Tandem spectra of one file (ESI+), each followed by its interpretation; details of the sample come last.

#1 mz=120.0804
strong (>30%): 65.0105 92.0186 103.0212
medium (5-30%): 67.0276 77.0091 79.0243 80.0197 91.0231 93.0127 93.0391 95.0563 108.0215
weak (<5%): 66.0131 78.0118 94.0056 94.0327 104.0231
Tentative composition C8H10N+. A better scan would help confirm this. Some main peaks are unassigned, so the spectrum may be mixed. Eluted at 1.3 min.

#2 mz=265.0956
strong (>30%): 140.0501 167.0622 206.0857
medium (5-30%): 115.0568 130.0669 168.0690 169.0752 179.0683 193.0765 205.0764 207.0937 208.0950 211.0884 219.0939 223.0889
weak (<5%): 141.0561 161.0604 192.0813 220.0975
The ion is C16H13N2O2+. A better scan would help confirm this. Eluted at 1.3 min.

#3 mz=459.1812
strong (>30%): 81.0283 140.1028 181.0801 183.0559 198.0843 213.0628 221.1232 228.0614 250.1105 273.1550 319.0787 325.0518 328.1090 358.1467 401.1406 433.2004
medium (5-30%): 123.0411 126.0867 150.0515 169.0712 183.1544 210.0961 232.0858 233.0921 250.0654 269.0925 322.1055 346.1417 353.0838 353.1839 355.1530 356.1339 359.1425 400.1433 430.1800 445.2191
The ion is C19H32NaO11+. A better scan would help confirm this. Eluted at 1.4 min.

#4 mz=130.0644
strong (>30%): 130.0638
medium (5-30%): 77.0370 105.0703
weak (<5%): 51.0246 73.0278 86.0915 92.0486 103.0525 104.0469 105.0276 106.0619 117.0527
Likely formula C9H7N ([M+H]+, ion C9H8N+). Eluted at 1.4 min.

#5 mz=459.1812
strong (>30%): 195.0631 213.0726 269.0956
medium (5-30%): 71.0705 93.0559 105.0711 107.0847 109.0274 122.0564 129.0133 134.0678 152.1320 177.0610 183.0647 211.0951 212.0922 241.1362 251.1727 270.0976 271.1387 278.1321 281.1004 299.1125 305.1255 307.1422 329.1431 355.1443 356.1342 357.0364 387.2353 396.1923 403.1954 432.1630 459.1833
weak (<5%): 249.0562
The ion is C19H32NaO11+. A better scan would help confirm this. Eluted at 1.4 min.

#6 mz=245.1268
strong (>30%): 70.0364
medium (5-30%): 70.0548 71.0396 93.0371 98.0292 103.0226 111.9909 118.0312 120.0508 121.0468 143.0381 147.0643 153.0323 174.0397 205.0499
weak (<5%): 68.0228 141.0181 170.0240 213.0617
Tentative composition C14H17N2O2+. A better scan would help confirm this. Some main peaks are unassigned, so the spectrum may be mixed. Eluted at 1.3 min.

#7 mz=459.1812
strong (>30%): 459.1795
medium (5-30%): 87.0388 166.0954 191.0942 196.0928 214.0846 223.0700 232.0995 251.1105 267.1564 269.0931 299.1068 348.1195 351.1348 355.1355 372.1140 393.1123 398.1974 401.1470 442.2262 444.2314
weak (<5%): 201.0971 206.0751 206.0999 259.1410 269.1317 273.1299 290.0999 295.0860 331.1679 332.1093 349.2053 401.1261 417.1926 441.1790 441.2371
The ion is C19H32NaO11+. A better scan would help confirm this. Eluted at 1.4 min.

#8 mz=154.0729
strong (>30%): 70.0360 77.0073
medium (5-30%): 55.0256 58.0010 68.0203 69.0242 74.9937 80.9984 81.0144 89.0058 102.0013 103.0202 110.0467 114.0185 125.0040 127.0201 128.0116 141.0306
Tentative composition C5H8N5O+. A better scan would help confirm this. Some main peaks are unassigned, so the spectrum may be mixed. Eluted at 1.3 min.

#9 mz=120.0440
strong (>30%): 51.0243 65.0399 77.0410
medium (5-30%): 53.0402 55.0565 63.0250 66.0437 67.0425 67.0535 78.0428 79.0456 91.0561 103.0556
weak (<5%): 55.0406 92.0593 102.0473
The ion is C7H6NO+. Estimated probability 1.00. Eluted at 1.3 min.
Peaks: 51.0243 = C4H3+; 65.0399 = C5H5+

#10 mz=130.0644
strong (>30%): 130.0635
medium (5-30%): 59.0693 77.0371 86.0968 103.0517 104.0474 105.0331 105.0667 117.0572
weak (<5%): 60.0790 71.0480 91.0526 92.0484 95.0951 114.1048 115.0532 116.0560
Likely formula C9H7N ([M+H]+, ion C9H8N+). Eluted at 1.3 min.

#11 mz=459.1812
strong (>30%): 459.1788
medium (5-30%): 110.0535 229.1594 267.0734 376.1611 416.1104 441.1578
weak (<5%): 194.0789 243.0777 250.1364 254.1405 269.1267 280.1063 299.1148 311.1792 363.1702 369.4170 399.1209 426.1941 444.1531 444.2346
The ion is C19H32NaO11+. A better scan would help confirm this. Eluted at 1.4 min.

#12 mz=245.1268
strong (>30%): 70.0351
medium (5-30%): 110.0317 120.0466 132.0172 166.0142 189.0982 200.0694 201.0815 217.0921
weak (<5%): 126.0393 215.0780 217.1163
The ion is C14H17N2O2+. A better scan would help confirm this. Eluted at 1.3 min.

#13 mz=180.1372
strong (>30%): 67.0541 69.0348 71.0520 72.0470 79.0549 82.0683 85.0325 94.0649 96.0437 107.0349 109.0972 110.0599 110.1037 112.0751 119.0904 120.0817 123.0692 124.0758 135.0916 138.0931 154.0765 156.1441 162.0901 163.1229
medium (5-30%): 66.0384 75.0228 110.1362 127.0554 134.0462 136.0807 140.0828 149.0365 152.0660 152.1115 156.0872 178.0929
Precursor loses C4H8 to 124.0758, C5H8 to 112.0751. By mass alone: 94.0649 C6H8N+, 79.0549 C6H7+, 67.0541 C5H7+. Formula: undetermined. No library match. Eluted at 1.3 min.

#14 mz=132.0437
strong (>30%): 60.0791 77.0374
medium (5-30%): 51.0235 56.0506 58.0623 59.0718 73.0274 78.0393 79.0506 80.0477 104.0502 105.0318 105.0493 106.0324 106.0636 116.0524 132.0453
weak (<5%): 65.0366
Tentative composition C8H6NO+. This spectrum alone may not be enough to confirm it. Estimated probability 0.60. Eluted at 1.3 min.
Peaks: 51.0235 = C4H3+; 77.0374 = C6H5+; 104.0502 = C7H6N+; 105.0318 = C7H5O+; 132.0453 = C8H6NO+ precursor

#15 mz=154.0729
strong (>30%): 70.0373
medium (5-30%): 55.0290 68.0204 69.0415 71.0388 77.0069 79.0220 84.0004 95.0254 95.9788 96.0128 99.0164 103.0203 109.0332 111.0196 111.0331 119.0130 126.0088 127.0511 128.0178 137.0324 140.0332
Tentative composition C5H8N5O+. A better scan would help confirm this. Some main peaks are unassigned, so the spectrum may be mixed. Eluted at 1.3 min.

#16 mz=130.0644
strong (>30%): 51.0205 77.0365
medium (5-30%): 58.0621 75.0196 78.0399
The ion is C9H8N+. A better scan would help confirm this. Some main peaks are unassigned, so the spectrum may be mixed. Eluted at 1.4 min.

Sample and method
Species: Antarctic bacteria
MS platform: Agilent QTOF
Data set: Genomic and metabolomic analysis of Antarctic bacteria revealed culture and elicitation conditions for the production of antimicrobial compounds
